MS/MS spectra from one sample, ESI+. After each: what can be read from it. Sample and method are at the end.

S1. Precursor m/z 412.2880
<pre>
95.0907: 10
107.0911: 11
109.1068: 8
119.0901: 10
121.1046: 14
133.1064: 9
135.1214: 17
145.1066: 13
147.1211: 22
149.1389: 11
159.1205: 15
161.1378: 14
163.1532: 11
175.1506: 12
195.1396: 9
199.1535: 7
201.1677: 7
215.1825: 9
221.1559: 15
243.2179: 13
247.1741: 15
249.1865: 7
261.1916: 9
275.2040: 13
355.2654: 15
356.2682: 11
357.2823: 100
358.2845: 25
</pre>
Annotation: Tentative formulas, best first: C23H42NO3S+ 0.30. tR 6.2 min.

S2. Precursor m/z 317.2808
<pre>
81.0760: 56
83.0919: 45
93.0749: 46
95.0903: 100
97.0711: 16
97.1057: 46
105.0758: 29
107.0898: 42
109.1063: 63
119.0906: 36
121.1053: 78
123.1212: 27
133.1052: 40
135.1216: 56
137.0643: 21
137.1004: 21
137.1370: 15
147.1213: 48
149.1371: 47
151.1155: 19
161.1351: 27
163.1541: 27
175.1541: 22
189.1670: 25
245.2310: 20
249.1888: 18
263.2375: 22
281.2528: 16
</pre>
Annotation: Unassigned. tR 5.7 min.

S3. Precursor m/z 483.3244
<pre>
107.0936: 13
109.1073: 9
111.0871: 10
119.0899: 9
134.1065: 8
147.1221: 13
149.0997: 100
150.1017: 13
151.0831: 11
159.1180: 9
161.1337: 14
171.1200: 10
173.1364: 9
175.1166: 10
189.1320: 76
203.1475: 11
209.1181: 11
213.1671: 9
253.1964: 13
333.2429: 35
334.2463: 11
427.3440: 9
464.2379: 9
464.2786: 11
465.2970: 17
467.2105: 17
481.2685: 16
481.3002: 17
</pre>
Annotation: Small ions: 161.1337 C12H17+, 159.1180 C12H15+. tR 6.0 min.

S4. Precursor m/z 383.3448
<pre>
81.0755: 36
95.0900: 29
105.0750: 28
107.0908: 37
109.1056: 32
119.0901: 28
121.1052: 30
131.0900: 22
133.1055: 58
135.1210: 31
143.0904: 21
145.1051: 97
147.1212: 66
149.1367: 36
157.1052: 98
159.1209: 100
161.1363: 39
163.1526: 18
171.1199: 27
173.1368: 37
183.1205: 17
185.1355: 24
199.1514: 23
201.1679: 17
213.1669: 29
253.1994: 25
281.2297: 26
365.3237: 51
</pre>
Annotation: Tentative composition C26H43N2+. This spectrum alone may not be enough to confirm it. Much of the strong signal is not assigned to this ion. tR 6.8 min.

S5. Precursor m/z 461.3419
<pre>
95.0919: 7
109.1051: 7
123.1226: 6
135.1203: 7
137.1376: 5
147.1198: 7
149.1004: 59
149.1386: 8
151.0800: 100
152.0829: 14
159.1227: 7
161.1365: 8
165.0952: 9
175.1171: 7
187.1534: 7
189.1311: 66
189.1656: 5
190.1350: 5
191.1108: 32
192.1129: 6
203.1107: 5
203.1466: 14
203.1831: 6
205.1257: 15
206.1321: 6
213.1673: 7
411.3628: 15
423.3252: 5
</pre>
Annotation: Tentative formulas, best first: C24H49N2O4S+ 0.14. tR 6.7 min.

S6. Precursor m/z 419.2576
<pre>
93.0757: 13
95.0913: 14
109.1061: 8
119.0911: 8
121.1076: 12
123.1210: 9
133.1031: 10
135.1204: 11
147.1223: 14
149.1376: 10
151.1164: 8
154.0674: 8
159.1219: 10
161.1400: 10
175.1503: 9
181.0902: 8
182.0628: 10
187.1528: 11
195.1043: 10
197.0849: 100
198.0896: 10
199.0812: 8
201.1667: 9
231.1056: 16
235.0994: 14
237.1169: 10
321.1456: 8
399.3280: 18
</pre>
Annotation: Small ions: 161.1400 C6H17N4O+, 133.1031 C10H13+. tR 7.0 min.

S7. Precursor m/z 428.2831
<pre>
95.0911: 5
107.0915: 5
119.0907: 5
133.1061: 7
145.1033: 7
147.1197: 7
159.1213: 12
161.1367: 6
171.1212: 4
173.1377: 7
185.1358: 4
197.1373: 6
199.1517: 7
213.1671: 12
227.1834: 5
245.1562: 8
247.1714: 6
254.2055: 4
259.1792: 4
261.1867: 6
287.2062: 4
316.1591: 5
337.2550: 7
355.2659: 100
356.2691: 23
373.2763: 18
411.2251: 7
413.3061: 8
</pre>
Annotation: Tentative formulas, best first: C23H42NO4S+ 0.21. tR 5.5 min.

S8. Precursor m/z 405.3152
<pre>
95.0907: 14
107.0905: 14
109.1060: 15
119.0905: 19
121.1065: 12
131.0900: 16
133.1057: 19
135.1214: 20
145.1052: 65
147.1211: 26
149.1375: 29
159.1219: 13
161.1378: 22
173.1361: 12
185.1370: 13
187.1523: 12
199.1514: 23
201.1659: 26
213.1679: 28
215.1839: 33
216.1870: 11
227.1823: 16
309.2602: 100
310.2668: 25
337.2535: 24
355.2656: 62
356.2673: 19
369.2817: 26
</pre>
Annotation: Tentative composition C27H42NaO+. This ion alone may not settle the call. Much of the strong signal is not assigned to this ion. tR 6.8 min.

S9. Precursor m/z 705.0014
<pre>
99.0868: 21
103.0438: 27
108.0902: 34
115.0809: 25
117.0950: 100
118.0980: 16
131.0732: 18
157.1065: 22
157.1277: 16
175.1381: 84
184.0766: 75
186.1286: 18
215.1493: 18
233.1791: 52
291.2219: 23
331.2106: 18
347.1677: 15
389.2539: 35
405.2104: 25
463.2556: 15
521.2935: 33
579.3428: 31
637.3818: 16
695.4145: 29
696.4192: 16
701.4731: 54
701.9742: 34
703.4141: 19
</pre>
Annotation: Unassigned. tR 8.2 min.

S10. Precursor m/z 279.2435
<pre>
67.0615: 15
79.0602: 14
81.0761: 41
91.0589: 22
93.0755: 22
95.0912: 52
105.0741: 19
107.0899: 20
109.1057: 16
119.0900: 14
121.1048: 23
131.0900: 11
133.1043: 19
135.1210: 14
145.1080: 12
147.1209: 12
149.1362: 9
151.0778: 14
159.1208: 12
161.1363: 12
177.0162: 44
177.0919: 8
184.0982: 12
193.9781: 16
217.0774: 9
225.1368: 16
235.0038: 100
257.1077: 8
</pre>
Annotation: Unassigned. tR 5.8 min.

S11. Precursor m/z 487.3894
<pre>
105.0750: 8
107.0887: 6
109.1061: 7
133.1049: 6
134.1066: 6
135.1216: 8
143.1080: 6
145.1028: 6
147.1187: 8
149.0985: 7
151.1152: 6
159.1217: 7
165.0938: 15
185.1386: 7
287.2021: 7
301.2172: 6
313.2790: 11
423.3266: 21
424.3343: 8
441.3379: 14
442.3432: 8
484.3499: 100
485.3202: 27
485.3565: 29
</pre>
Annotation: Small ions: 147.1187 C11H15+, 145.1028 C11H13+. tR 6.7 min.

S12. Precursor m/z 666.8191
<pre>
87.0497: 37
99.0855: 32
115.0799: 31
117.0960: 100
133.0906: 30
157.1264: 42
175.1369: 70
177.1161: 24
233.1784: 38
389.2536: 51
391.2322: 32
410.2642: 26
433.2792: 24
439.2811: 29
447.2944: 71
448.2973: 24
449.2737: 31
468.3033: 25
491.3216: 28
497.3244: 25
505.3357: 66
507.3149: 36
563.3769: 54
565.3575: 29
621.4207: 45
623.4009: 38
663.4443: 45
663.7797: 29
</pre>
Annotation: Reads as inorganic or metal-containing ion. This scan alone may not settle the call. Confidence 0.74. tR 10.1 min.

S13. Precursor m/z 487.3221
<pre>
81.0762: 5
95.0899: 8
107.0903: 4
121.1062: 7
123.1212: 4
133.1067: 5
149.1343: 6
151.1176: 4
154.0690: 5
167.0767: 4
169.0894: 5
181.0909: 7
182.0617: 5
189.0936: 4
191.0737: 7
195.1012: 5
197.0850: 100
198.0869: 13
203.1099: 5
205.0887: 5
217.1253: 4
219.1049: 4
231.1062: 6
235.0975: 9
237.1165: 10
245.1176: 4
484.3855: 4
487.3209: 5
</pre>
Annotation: Small ions: 149.1343 C11H17+. Tentative formulas, best first: C25H47N2O5S+ 0.38. tR 8.0 min.

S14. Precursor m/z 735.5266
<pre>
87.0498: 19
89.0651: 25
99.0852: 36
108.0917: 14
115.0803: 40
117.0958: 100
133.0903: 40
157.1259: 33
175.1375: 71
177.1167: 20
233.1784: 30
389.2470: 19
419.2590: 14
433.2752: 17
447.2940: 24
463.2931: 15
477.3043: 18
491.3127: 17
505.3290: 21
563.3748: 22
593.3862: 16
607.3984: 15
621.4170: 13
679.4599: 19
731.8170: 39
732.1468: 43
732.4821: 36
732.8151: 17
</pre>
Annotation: Mass differences fit C4H8 to 679.4599. tR 9.7 min.

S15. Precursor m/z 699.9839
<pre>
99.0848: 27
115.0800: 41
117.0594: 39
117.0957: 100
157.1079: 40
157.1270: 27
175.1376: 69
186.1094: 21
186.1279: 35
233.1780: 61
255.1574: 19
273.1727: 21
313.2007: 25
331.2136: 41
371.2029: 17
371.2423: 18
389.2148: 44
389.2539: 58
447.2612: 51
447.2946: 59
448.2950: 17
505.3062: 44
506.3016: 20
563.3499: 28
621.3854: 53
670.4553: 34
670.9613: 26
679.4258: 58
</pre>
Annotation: Unassigned. tR 8.7 min.

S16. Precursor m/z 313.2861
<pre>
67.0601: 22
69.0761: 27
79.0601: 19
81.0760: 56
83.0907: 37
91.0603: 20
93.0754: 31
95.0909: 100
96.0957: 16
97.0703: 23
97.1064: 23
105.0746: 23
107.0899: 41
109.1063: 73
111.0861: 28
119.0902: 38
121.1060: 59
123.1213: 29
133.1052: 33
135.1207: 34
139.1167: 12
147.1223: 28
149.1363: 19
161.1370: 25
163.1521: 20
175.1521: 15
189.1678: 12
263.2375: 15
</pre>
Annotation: Tentative composition C18H37N2O2+. Much of the strong signal is not assigned to this ion. tR 7.7 min.

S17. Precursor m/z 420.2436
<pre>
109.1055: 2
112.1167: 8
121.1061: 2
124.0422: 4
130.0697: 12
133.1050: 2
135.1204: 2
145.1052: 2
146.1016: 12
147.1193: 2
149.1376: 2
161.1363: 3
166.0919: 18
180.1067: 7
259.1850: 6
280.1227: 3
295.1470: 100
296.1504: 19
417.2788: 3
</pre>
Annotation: Tentative formulas, best first: C20H38NO6S+ 0.16. tR 5.3 min.

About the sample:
Sample origin: Mus musculus
Mass spectrometer: impact
Time: day 35 post-infection
Extract: 50% methanol
Material: feces
Health: healthy
Method: LC-MS C18 positive ESI, maXis Impact
Latitude and longitude as deposited: 32.84 N, 117.26 W
Infection phase: post
Treatment: uninfected control
